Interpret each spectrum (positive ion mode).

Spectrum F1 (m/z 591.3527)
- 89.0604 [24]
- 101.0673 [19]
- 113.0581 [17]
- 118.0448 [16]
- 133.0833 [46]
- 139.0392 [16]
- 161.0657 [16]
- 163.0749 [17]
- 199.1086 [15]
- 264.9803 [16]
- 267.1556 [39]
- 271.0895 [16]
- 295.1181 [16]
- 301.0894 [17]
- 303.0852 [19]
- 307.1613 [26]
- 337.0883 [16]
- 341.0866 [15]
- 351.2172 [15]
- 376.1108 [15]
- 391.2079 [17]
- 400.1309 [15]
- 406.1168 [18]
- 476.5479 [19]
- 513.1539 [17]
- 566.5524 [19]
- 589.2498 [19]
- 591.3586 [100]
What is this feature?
Best ion formula, uncertain: C26H55O14+. A better scan would help confirm this. Some main peaks are unassigned, so the spectrum may be mixed. RT 178 s.

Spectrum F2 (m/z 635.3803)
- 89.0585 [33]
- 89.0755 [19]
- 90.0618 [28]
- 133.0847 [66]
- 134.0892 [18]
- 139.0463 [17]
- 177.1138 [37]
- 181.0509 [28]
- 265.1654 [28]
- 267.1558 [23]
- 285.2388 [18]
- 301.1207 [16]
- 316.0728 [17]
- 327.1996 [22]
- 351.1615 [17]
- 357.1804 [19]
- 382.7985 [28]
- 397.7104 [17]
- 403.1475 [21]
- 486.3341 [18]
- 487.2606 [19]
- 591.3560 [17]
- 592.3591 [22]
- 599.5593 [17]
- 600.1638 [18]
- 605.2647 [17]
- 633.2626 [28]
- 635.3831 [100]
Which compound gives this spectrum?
[M+H]+ of C28H58O15, probably HO-PEG14-OH, OCCOCCOCCOCCOCCOCCOCCOCCOCCOCCOCCOCCOCCOCCO. RT 181 s.

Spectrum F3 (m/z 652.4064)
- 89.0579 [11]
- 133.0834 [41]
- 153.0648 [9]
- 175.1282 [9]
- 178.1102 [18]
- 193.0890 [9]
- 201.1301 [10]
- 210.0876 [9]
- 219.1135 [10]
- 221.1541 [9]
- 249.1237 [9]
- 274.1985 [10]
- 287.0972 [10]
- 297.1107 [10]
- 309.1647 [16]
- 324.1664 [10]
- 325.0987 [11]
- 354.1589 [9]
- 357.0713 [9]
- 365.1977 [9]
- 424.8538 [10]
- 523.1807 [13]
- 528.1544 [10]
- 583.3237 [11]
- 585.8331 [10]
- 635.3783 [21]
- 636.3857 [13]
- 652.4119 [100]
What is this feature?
Best ion formula, uncertain: C28H62NO15+. Another ion of the same compound would help confirm this. RT 181 s.

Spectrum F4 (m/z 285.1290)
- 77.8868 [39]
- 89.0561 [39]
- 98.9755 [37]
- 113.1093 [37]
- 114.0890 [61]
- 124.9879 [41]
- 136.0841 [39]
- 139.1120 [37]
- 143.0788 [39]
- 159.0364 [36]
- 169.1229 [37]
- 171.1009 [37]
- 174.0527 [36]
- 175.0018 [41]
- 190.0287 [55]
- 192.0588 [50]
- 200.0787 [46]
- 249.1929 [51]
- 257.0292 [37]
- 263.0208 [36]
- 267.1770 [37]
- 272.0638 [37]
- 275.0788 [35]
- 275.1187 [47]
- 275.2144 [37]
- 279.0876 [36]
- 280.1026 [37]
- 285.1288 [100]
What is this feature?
Best ion formula, uncertain: C12H22NaO6+. Another ion of the same compound would help confirm this. RT 181 s.

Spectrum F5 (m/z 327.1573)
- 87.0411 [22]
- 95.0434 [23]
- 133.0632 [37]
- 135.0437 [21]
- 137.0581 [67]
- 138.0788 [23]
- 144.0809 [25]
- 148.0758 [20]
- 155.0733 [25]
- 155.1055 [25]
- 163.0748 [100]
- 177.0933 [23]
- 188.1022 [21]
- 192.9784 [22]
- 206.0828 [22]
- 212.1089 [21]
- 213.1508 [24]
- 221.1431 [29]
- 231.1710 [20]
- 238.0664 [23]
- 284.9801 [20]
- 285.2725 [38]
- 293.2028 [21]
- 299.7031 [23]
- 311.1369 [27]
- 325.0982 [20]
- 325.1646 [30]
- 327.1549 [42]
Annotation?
Best ion formula, uncertain: C20H23O4+. A better scan would help confirm this. Some main peaks are unassigned, so the spectrum may be mixed. RT 183 s.

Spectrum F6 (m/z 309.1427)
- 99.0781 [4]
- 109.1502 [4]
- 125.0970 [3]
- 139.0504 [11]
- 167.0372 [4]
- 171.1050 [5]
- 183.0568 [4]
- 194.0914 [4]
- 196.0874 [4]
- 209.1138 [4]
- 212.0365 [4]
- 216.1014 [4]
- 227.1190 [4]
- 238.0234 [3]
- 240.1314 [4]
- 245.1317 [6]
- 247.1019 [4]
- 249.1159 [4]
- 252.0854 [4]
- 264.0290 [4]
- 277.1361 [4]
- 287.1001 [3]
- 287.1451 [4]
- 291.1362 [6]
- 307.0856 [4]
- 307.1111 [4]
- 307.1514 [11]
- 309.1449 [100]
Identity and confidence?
Best ion formula, uncertain: C15H21N2O5+. A better scan would help confirm this. RT 185 s.

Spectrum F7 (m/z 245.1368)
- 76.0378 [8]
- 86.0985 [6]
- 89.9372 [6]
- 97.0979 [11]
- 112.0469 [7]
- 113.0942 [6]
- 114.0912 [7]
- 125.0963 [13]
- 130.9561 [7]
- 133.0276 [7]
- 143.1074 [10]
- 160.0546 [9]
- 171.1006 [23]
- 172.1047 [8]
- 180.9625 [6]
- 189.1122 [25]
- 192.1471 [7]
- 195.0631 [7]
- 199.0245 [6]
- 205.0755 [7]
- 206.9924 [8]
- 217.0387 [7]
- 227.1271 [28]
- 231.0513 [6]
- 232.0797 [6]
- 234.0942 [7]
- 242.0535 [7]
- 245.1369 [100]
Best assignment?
Best ion formula, uncertain: C12H21O5+. A better scan would help confirm this. RT 186 s.

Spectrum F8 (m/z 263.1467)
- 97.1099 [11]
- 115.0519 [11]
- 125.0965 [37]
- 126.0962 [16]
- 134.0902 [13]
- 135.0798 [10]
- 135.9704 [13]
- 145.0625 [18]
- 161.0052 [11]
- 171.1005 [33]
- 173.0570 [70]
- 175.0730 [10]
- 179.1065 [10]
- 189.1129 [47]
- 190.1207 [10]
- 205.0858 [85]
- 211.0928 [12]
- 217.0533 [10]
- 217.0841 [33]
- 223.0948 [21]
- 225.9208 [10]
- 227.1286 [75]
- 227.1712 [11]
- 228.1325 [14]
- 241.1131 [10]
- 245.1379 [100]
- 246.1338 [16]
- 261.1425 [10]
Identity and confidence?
A weak lead: MG 9:1;O2, C12H22O6, [M+H]+. Some main peaks are unassigned, so the spectrum may be mixed. RT 186 s.

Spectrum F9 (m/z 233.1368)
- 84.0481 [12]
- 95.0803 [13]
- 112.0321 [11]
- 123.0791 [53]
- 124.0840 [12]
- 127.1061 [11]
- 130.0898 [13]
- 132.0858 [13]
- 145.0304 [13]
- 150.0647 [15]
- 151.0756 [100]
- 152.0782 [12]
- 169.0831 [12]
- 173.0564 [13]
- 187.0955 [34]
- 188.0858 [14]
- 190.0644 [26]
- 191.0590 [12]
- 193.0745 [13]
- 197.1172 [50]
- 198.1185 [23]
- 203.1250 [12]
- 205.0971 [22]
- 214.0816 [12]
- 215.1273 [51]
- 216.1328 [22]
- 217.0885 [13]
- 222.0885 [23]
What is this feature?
Best ion formula, uncertain: C11H21O5+. A better scan would help confirm this. Some main peaks are unassigned, so the spectrum may be mixed. RT 187 s.

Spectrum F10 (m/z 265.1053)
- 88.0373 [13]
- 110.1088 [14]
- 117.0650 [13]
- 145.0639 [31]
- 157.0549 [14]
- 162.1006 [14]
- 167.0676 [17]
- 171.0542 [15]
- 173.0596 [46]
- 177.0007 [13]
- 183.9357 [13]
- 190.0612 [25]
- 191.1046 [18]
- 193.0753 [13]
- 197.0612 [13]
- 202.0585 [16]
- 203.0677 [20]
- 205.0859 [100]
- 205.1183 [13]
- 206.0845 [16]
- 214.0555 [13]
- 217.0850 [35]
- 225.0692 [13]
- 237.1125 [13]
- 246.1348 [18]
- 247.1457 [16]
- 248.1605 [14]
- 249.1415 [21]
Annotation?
Ion formula C14H17O5+; adduct and structure open. A better scan would help confirm this. RT 189 s.

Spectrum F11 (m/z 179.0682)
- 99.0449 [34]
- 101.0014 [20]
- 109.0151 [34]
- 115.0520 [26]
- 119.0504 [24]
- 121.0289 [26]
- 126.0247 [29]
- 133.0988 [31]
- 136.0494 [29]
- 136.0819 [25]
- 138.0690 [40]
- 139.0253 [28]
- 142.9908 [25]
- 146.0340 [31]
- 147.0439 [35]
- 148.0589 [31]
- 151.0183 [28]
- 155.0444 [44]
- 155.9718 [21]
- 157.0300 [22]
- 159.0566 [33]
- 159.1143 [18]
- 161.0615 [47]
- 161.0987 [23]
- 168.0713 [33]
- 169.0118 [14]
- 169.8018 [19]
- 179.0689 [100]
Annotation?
Best ion formula, uncertain: C10H11O3+. A better scan would help confirm this. Some main peaks are unassigned, so the spectrum may be mixed. RT 190 s.

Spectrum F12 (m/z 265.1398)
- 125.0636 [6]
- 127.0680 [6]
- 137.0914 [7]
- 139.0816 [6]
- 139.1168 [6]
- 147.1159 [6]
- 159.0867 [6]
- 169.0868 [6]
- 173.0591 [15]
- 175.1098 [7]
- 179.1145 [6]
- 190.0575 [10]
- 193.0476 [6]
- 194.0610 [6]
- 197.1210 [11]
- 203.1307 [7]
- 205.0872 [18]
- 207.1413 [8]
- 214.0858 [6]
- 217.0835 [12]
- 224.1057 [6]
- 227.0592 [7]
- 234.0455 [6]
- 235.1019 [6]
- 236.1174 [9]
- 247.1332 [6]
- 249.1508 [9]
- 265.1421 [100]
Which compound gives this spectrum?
Best ion formula, uncertain: C15H21O4+. A better scan would help confirm this. RT 190 s.

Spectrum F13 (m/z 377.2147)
- 85.0821 [9]
- 97.1017 [19] = C7H13+
- 101.0815 [9]
- 107.0833 [9]
- 125.0947 [9] = C8H13O+
- 125.1237 [8]
- 144.0709 [12]
- 170.1132 [9]
- 171.1021 [100] = C9H15O3+
- 172.1051 [28]
- 182.0779 [14]
- 189.1117 [87] = C9H17O4+ loss of C9H16O4
- 189.1415 [10]
- 190.1164 [18]
- 191.1113 [9]
- 201.0456 [8]
- 203.0967 [8]
- 205.1639 [8]
- 213.1537 [9]
- 223.0761 [8]
- 223.1415 [8]
- 251.0847 [8]
- 263.0778 [8] = C10H15O8+ loss of C8H18
- 281.0929 [9]
- 283.1655 [8]
- 332.1920 [12]
- 359.1906 [12]
- 367.2100 [8]
Identity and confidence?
Best ion formula, uncertain: C18H33O8+. Estimated probability 0.57. RT 193 s.

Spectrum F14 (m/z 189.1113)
- 83.0076 [5]
- 87.0856 [5]
- 97.0988 [31]
- 98.1033 [7]
- 99.0448 [5] = C5H7O2+ loss of C4H10O2
- 99.0810 [14] = C6H11O+ loss of C3H6O3
- 107.0857 [6] = C8H11+ loss of CH6O4
- 109.0586 [4]
- 109.0961 [6]
- 111.0945 [6]
- 119.0242 [7]
- 119.0568 [5]
- 121.9718 [6]
- 125.0955 [30] = C8H13O+ loss of CH2O2 + H2O
- 126.1029 [5]
- 127.9602 [7]
- 131.0517 [6]
- 143.1055 [12] = C8H15O2+ loss of CH2O2
- 146.0316 [5]
- 152.0840 [7]
- 153.0899 [5] = C9H13O2+ loss of 2 H2O
- 159.0439 [5]
- 160.9042 [5]
- 165.1120 [6]
- 168.0531 [7]
- 171.1015 [100] = C9H15O3+ loss of H2O
- 172.1051 [18]
- 189.1115 [67] = C9H17O4+ (precursor)
Which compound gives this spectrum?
C9H17O4+; most likely C9H16O4 as [M+H]+. No structure assigned. Estimated probability 0.79. RT 195 s.
Possible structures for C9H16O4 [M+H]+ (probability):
  26% Azelaic acid, O=C(O)CCCCCCCC(=O)O
  74% other

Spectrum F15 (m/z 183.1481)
- 97.0657 [8] = C6H9O+ loss of C4H10N2
- 100.0774 [12] = C5H10NO+ loss of C5H9N
- 107.0848 [15] = C8H11+ loss of C2H8N2O
- 109.0254 [8]
- 113.9678 [8]
- 116.9661 [8]
- 117.9804 [9]
- 121.0959 [15]
- 124.0639 [8]
- 127.1099 [9] = C8H15O+ loss of C2H4N2
- 129.0611 [8]
- 133.0436 [11]
- 138.0505 [10]
- 141.9550 [7]
- 143.9562 [9]
- 143.9920 [8]
- 155.0459 [8]
- 156.1391 [100] = C9H18NO+ loss of HCN
- 157.1403 [17]
- 159.9653 [10]
- 161.9691 [8]
- 165.0858 [9]
- 167.0381 [10]
- 167.1043 [10]
- 167.1185 [11] = C9H15N2O+ loss of CH4
- 173.0563 [8]
- 179.9749 [8]
- 183.1506 [70] = C10H19N2O+ (precursor)
What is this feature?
Best ion formula, uncertain: C10H19N2O+. A better scan would help confirm this. Estimated probability 0.79. RT 198 s.

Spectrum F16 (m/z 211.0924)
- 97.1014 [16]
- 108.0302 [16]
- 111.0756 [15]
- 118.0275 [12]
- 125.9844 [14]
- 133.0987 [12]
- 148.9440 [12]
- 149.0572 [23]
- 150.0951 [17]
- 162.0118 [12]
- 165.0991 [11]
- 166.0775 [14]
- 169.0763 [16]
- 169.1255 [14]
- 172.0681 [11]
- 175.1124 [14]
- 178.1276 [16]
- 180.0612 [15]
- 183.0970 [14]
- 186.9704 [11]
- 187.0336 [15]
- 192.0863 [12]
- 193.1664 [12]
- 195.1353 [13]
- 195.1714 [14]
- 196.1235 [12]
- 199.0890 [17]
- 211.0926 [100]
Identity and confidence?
Ion formula C9H16NaO4+; adduct and structure open. Another ion of the same compound would help confirm this. Some main peaks are unassigned, so the spectrum may be mixed. RT 198 s.

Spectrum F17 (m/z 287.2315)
- 127.1094 [5]
- 128.1177 [3]
- 184.1693 [100] = C11H22NO+ loss of C4H9NO2
- 185.1709 [15]
- 186.1733 [2]
- 287.2328 [16] = C15H31N2O3+ (precursor)
What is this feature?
[M+H]+ of C15H30N2O3, probably carboxymethyl-dimethyl-[3-(octanoylamino)propyl]azanium, CCCCCCCC(=O)NCCC[N+](C)(C)CC(=O)[O-]. A better scan would help confirm this. Estimated probability 0.74. RT 199 s.
Possible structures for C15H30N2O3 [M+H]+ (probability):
  74% carboxymethyl-dimethyl-[3-(octanoylamino)propyl]azanium, CCCCCCCC(=O)NCCC[N+](C)(C)CC(=O)[O-]
  26% other

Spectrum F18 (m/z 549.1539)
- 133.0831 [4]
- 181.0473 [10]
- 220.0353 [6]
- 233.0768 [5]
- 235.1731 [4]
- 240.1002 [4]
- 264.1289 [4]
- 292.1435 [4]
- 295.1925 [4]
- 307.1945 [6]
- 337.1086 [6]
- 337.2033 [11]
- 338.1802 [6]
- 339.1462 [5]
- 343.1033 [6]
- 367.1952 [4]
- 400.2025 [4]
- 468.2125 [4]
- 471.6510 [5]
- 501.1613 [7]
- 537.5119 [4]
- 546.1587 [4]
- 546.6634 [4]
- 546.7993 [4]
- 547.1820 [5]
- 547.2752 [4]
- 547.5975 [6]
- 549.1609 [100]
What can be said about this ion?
Ion formula C24H30NaO13+; adduct and structure open. Another ion of the same compound would help confirm this. RT 199 s.

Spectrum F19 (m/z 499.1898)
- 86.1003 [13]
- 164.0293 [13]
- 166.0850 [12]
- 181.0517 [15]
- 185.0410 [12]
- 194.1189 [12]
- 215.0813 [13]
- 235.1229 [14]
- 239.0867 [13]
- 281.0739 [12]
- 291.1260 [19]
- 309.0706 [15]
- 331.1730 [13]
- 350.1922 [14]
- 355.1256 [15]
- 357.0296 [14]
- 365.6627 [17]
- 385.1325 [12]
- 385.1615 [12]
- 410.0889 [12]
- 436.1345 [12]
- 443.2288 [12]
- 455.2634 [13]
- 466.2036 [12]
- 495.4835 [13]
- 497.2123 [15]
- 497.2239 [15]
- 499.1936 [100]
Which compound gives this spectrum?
Best ion formula, uncertain: C25H32NaO9+. Another ion of the same compound would help confirm this. Some main peaks are unassigned, so the spectrum may be mixed. RT 199 s.

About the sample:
Source: Homo sapiens
Instrument: maXis
Sample metadata: time: 4 months after first collection (Time2); method: maXis Impact, ESI positive; material: hand skin swab; extract: ethanol-water (1:1)
Dataset: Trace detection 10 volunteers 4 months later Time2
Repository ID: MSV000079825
